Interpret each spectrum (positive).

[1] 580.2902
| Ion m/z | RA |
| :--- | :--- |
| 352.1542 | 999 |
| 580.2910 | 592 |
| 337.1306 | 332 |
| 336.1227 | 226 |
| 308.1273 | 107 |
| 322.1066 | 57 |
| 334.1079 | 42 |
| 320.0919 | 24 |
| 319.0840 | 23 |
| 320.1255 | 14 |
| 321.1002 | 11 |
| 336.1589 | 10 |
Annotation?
Ranked ion formulas (unconfirmed): C33H42NO8+, score 0.70. If right, neutral C33H41NO8, [M+H]+. If C33H42NO8+: fragments: 352.1542 C21H22NO4+, 336.1227 C20H18NO4+, 334.1079 C20H16NO4+, 322.1066 C19H16NO4+, 308.1273 C19H18NO3+. CE 27.5.

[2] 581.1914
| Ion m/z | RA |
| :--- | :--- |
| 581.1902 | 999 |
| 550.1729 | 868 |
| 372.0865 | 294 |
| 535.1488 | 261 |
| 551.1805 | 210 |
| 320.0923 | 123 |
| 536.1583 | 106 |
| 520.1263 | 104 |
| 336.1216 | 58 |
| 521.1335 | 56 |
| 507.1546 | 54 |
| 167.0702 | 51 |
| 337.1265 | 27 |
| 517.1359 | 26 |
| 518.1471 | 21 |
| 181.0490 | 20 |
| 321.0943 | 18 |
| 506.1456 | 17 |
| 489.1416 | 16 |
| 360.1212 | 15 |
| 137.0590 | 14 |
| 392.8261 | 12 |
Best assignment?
Losses from the precursor: CH2O to 551.1805, C2H6O to 535.1488. CE 27.5.

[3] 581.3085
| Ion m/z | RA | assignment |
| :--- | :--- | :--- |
| 155.0104 | 999 | C3H8O5P+ |
| 98.9847 | 771 | H4O4P+ |
| 339.2895 | 745 | C21H39O3+ |
| 95.0861 | 245 | C7H11+ |
| 81.0706 | 226 | C6H9+ |
| 69.0708 | 219 | C5H9+ |
| 83.0862 | 216 | C6H11+ |
| 563.2998 | 167 | C27H48O10P+ (H2O lost) |
| 67.0551 | 158 | C5H7+ |
| 121.1016 | 155 | C9H13+ |
| 265.2526 | 152 | C18H33O+ |
| 55.0552 | 113 | C4H7+ |
| 97.1017 | 112 | C7H13+ |
| 135.1170 | 107 | C10H15+ |
| 317.0624 | 107 | C9H18O10P+ |
| 109.1015 | 94 | C8H13+ |
| 93.0704 | 93 | C7H9+ |
| 81.0342 | 81 | C5H5O+ |
| 79.0550 | 73 | C6H7+ |
| 107.0862 | 65 | C8H11+ |
| 427.3049 | 63 | C24H43O6+ |
| 57.0345 | 61 | C3H5O+ |
Best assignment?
Tentatively the lipid LPI 18:1 (C27H51O12P, [M+H-H2O]+). CE 27.5.

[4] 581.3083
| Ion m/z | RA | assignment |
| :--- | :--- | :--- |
| 155.0104 | 999 | C3H8O5P+ |
| 339.2892 | 747 | C21H39O3+ |
| 98.9846 | 724 | H4O4P+ |
| 95.0860 | 243 | C7H11+ |
| 81.0706 | 222 | C6H9+ |
| 69.0707 | 201 | C5H9+ |
| 83.0862 | 177 | C6H11+ |
| 563.2972 | 172 | C27H48O10P+ (H2O lost) |
| 67.0551 | 154 | C5H7+ |
| 121.1014 | 152 | C9H13+ |
| 265.2527 | 137 | C18H33O+ |
| 55.0552 | 124 | C4H7+ |
| 97.1018 | 120 | C7H13+ |
| 135.1170 | 109 | C10H15+ |
| 93.0702 | 101 | C7H9+ |
| 317.0620 | 100 |  |
| 57.0709 | 88 | C4H9+ |
| 109.1017 | 86 | C8H13+ |
| 81.0343 | 83 | C5H5O+ |
| 419.2532 | 80 |  |
| 107.0858 | 79 | C8H11+ |
| 427.3047 | 59 | C24H43O6+ |
Best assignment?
Tentatively the lipid LPI 18:1 (C27H51O12P, [M+H-H2O]+). CE 27.5.

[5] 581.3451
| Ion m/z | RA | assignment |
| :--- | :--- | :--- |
| 483.3681 | 999 | C28H51O6+ (H3PO4 lost) |
| 97.1018 | 452 | C7H13+ |
| 125.0963 | 416 | C8H13O+ |
| 57.0708 | 254 | C4H9+ |
| 83.0862 | 210 | C6H11+ |
| 71.0864 | 208 | C5H11+ |
| 227.1278 | 206 | C12H19O4+ |
| 55.0552 | 159 | C4H7+ |
| 81.0706 | 158 | C6H9+ |
| 95.0862 | 154 | C7H11+ |
| 189.1123 | 135 | C9H17O4+ |
| 67.0552 | 132 | C5H7+ |
| 107.0860 | 129 | C8H11+ |
| 153.0913 | 121 | C9H13O2+ |
| 109.1018 | 110 | C8H13+ |
| 155.0105 | 110 | C3H8O5P+ |
| 85.1019 | 104 | C6H13+ |
| 563.3345 | 81 | C28H52O9P+ (H2O lost) |
| 98.9845 | 72 | H4O4P+ |
| 79.0551 | 58 | C6H7+ |
| 69.0706 | 54 | C5H9+ |
| 245.1385 | 46 | C12H21O5+ |
Best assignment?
Likely the lipid PA 25:1;O2 (C28H53O10P, [M+H]+). CE 27.5.

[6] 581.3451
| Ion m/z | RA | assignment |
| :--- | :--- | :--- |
| 483.3679 | 999 | C28H51O6+ (H3PO4 lost) |
| 125.0963 | 452 | C8H13O+ |
| 97.1018 | 429 | C7H13+ |
| 57.0708 | 221 | C4H9+ |
| 227.1273 | 197 | C12H19O4+ |
| 71.0863 | 195 | C5H11+ |
| 83.0863 | 195 | C6H11+ |
| 153.0910 | 180 | C9H13O2+ |
| 81.0706 | 179 | C6H9+ |
| 55.0552 | 161 | C4H7+ |
| 95.0860 | 153 | C7H11+ |
| 155.0104 | 146 | C3H8O5P+ |
| 189.1120 | 124 | C9H17O4+ |
| 67.0551 | 122 | C5H7+ |
| 85.1019 | 121 | C6H13+ |
| 107.0860 | 111 | C8H11+ |
| 563.3334 | 87 | C28H52O9P+ (H2O lost) |
| 109.1016 | 80 | C8H13+ |
| 69.0707 | 69 | C5H9+ |
| 79.0549 | 58 | C6H7+ |
| 98.9846 | 57 | H4O4P+ |
| 393.2393 | 56 | C19H38O6P+ |
Which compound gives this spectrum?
Likely the lipid PA 25:1;O2 (C28H53O10P, [M+H]+). CE 27.5.

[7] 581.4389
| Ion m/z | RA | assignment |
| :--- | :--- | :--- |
| 581.4380 | 999 | precursor |
| 311.2191 | 120 | C16H32NaO4+ |
| 242.2487 | 29 |  |
| 483.3665 | 26 |  |
| 88.0762 | 25 |  |
| 256.2641 | 13 |  |
| 329.2170 | 13 |  |
| 97.1018 | 11 | C7H13+ |
| 125.0964 | 10 | C8H13O+ |
| 57.0709 | 9 | C4H9+ |
| 293.2079 | 9 | C16H30NaO3+ |
| 79.0548 | 8 | C6H7+ |
| 95.0865 | 7 | C7H11+ |
| 74.9288 | 6 |  |
| 87.8990 | 6 |  |
Annotation?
C32H62NaO7+; most likely C32H62O7 as [M+Na]+. No structure assigned. CE 27.5.

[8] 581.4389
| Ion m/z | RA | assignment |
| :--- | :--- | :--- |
| 581.4380 | 999 | precursor |
| 311.2191 | 120 | C16H32NaO4+ |
| 242.2487 | 29 |  |
| 483.3665 | 26 |  |
| 88.0762 | 25 |  |
| 256.2641 | 13 |  |
| 329.2170 | 13 |  |
| 97.1018 | 11 | C7H13+ |
| 125.0964 | 10 | C8H13O+ |
| 57.0709 | 9 | C4H9+ |
| 293.2079 | 9 | C16H30NaO3+ |
| 79.0548 | 8 | C6H7+ |
| 95.0865 | 7 | C7H11+ |
| 74.9288 | 6 |  |
| 87.8990 | 6 |  |
What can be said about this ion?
C32H62NaO7+; most likely C32H62O7 as [M+Na]+. No structure assigned. CE 27.5.

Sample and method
Source given for the study: Coptis chinensis
Acquired on: Q Exactive
Title: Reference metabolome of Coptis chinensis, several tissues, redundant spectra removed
